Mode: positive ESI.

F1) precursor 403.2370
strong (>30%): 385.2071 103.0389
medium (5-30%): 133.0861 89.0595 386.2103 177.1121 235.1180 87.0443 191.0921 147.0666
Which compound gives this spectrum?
Probably not a sample metabolite as such: magnesium adduct ion, MgC14H36N4O6Na+. Estimated probability 0.73. tR 2.6 min.

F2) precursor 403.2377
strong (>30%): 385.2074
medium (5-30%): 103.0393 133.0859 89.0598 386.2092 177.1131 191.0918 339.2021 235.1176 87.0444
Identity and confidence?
Probably not a sample metabolite as such: magnesium adduct ion, MgC14H36N4O6Na+. Estimated probability 0.73. tR 2.6 min.

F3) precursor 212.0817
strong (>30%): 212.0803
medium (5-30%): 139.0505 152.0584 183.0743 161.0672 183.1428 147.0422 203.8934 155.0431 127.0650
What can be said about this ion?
No confident formula. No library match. tR 2.6 min.

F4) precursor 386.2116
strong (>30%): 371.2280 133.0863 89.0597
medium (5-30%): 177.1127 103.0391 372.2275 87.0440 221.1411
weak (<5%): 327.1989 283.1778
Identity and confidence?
Probably not a sample metabolite as such: magnesium adduct ion, MgC13H34N2O9+. A better scan would help confirm this. Estimated probability 0.73. tR 2.6 min.

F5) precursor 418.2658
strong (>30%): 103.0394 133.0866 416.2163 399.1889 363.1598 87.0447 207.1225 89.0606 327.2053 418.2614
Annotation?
Low-mass fragments fit 103.0394 C4H7O3+, 89.0606 C4H9O2+, 87.0447 C4H7O2+. Commonly read as 89.0606 (polyethylene glycol unit), though other structures fit. No confident formula. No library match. tR 2.6 min.

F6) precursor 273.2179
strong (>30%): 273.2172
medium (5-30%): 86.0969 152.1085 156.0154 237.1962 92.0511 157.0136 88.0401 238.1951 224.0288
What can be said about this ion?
Best ion formula, uncertain: C14H29N2O3+. tR 2.6 min.

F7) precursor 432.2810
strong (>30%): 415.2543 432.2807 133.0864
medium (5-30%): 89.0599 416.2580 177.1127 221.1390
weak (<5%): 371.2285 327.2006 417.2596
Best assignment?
Likely Nonaethylene glycol, OCCOCCOCCOCCOCCOCCOCCOCCOCCO (C18H38O10, [M+NH4]+). Likely class: Organooxygen compounds. Estimated probability 0.87. tR 2.6 min.
Peak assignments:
  89.0599 = C4H9O2+
  221.1390 = C10H21O5+
  415.2543 = C18H39O10+ loss of NH3
  432.2807 = C18H42NO10+ precursor
Ranked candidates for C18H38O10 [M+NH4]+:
  0.87 Nonaethylene glycol, OCCOCCOCCOCCOCCOCCOCCOCCOCCO
  0.13 something else

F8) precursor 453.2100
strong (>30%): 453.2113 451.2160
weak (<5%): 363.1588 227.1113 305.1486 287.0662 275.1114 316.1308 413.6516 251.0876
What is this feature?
The ion is C18H38KO10+. This ion alone may not settle the call. tR 2.6 min.

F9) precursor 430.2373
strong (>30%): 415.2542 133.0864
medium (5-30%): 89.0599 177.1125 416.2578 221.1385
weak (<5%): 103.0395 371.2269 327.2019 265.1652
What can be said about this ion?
Low-mass fragments fit 89.0599 C4H9O2+. Commonly read as 89.0599 (polyethylene glycol unit), though other structures fit. No confident formula. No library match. tR 2.7 min.

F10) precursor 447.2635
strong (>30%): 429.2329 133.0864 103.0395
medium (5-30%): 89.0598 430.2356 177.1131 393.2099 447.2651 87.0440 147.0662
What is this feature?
Low-mass fragments fit 103.0395 C4H7O3+, 89.0598 C4H9O2+, 87.0440 C4H7O2+. Commonly read as 89.0598 (polyethylene glycol unit), though other structures fit. No confident formula. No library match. tR 2.7 min.

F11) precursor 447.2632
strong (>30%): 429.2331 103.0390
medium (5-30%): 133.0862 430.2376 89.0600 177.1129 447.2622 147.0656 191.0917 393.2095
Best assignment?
Low-mass fragments fit 103.0390 C4H7O3+, 89.0600 C4H9O2+. Commonly read as 89.0600 (polyethylene glycol unit), though other structures fit. No confident formula. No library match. tR 2.7 min.

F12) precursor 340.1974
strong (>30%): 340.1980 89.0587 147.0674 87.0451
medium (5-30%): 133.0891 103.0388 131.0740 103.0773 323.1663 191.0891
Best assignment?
The ion is C14H30NO8+. A better scan would help confirm this. tR 2.7 min.

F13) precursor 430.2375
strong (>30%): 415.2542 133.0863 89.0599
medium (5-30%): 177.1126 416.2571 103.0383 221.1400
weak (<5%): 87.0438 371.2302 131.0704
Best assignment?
Low-mass fragments fit 89.0599 C4H9O2+. Commonly read as 89.0599 (polyethylene glycol unit), though other structures fit. No confident formula. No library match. tR 2.7 min.

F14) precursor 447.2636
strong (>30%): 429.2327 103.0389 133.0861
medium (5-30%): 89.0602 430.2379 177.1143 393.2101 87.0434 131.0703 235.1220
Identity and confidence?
Low-mass fragments fit 103.0389 C4H7O3+, 89.0602 C4H9O2+. Commonly read as 89.0602 (polyethylene glycol unit), though other structures fit. No confident formula. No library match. tR 2.7 min.

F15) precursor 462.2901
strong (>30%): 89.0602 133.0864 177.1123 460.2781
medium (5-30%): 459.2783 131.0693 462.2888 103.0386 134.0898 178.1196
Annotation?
Ion C19H44NO11+, likely [M+NH4]+ of C19H40O11; structure open. A better scan would help confirm this. Estimated probability 0.83. tR 2.7 min.
Peak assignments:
  89.0602 = C4H9O2+
  103.0386 = C4H7O3+
  462.2888 = C19H44NO11+ precursor
Ranked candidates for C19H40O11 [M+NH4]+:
  0.23 OCCOCCOCCOCCOCCOCCOCCOCCOCCOCO
  0.03 COC(O)COCCOCCOCCOCCOCCOCCOCCOCCO
  0.74 something else

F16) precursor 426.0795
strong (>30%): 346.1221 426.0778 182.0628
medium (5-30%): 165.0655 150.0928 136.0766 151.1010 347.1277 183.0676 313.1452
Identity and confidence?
Ion C17H20N3O6S2+, likely [M+H]+ of C17H19N3O6S2; structure open. Estimated probability 0.72. tR 2.7 min.
Peak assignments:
  136.0766 = C8H10NO+
  165.0655 = C8H9N2O2+
  346.1221 = C17H20N3O3S+ loss of SO3
  426.0778 = C17H20N3O6S2+ precursor

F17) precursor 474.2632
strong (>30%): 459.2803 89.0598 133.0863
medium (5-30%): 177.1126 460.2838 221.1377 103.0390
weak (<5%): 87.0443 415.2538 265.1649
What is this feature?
Low-mass fragments fit 103.0390 C4H7O3+, 89.0598 C4H9O2+. Commonly read as 89.0598 (polyethylene glycol unit), though other structures fit. No confident formula. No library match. tR 2.8 min.

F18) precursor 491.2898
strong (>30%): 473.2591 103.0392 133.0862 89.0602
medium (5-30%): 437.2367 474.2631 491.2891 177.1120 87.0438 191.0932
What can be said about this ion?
Low-mass fragments fit 103.0392 C4H7O3+, 89.0602 C4H9O2+, 87.0438 C4H7O2+. Commonly read as 89.0602 (polyethylene glycol unit), though other structures fit. No confident formula. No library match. tR 2.8 min.

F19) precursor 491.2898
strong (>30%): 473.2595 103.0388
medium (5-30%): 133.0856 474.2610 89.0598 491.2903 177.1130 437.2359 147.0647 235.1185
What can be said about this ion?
Low-mass fragments fit 103.0388 C4H7O3+, 89.0598 C4H9O2+. Commonly read as 89.0598 (polyethylene glycol unit), though other structures fit. No confident formula. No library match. tR 2.8 min.

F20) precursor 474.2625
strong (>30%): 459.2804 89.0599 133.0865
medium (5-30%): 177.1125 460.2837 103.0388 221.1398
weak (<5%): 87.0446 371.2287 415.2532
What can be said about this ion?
Low-mass fragments fit 103.0388 C4H7O3+, 89.0599 C4H9O2+. Commonly read as 89.0599 (polyethylene glycol unit), though other structures fit. No confident formula. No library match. tR 2.8 min.

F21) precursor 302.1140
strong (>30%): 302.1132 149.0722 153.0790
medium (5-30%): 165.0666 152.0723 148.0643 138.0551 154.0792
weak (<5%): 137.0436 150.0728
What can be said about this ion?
Ion C15H16N3O4+, likely [M+H]+ of C15H15N3O4; structure open. A better scan would help confirm this. Estimated probability 0.75. tR 2.8 min.
Peak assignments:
  138.0551 = C7H8NO2+
  148.0643 = C8H8N2O+•
  149.0722 = C8H9N2O+
  153.0790 = C8H11NO2+•
  165.0666 = C8H9N2O2+
  302.1132 = C15H16N3O4+ precursor

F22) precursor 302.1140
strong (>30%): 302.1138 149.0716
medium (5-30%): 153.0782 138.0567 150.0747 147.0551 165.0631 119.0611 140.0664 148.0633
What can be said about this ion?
Ion C15H16N3O4+, likely [M+H]+ of C15H15N3O4; structure open. A better scan would help confirm this. Estimated probability 0.75. tR 2.8 min.
Peak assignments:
  119.0611 = C7H7N2+
  147.0551 = C8H7N2O+
  148.0633 = C8H8N2O+•
  149.0716 = C8H9N2O+
  153.0782 = C8H11NO2+•
  302.1138 = C15H16N3O4+ precursor

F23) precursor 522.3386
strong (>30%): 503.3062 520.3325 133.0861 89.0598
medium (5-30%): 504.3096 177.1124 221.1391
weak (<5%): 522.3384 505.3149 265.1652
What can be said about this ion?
Low-mass fragments fit 89.0598 C4H9O2+. Commonly read as 89.0598 (polyethylene glycol unit), though other structures fit. No confident formula. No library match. tR 2.8 min.

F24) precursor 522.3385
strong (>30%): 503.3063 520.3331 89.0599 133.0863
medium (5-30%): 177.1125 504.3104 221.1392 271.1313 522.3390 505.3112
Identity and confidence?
Low-mass fragments fit 89.0599 C4H9O2+. Commonly read as 89.0599 (polyethylene glycol unit), though other structures fit. No confident formula. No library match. tR 2.8 min.

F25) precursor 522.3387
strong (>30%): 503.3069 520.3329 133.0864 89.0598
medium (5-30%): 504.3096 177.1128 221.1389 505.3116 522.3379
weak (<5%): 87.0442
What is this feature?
Low-mass fragments fit 89.0598 C4H9O2+. Commonly read as 89.0598 (polyethylene glycol unit), though other structures fit. No confident formula. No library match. tR 2.9 min.

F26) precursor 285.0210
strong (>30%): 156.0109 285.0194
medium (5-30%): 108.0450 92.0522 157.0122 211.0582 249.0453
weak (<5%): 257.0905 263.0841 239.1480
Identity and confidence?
Tentative formulas, best first: C10H10ClN4O2S+ (50% of fragment height). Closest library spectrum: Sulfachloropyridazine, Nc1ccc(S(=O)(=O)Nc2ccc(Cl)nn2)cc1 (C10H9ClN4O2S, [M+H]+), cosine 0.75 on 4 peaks; too weak to name it. tR 2.9 min.

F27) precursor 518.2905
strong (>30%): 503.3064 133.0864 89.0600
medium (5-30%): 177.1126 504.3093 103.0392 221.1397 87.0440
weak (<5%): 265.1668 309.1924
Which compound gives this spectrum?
Low-mass fragments fit 103.0392 C4H7O3+, 89.0600 C4H9O2+, 87.0440 C4H7O2+. Commonly read as 89.0600 (polyethylene glycol unit), though other structures fit. No confident formula. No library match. tR 2.9 min.

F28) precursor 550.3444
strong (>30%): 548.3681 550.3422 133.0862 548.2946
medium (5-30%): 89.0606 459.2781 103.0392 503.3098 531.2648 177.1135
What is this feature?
The ion is C23H52NO13+. A better scan would help confirm this. tR 2.9 min.

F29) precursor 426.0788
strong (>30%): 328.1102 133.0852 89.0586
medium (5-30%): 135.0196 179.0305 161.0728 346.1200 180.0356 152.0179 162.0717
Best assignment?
Best ion formula, uncertain: C17H20N3O6S2+. A better scan would help confirm this. tR 2.9 min.

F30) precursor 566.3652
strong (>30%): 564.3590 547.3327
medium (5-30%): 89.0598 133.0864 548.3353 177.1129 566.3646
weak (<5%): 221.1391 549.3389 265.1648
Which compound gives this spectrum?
Low-mass fragments fit 89.0598 C4H9O2+. Commonly read as 89.0598 (polyethylene glycol unit), though other structures fit. No confident formula. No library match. tR 2.9 min.

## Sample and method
Sample origin: Homo sapiens
Acquired on: maXis impact HD
Sample: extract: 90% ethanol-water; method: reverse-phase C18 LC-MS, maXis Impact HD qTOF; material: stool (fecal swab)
Data set: American Gut Phase 1 - Metabolomics
